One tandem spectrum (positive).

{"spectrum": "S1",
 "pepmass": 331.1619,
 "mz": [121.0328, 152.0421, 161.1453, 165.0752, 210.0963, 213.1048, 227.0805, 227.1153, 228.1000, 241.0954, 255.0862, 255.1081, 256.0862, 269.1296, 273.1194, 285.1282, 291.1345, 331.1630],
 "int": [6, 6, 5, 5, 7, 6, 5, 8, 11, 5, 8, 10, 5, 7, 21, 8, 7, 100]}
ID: Ion formula probably C16H24N2NaO4+. This ion alone may not settle the call. RT 207 s.

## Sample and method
Source given for the study: animalia
Instrument: maXis
Preparation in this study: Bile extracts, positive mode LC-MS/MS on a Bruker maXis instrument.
Material: bile
Method: positive mode LC-MS/MS, maXis
Data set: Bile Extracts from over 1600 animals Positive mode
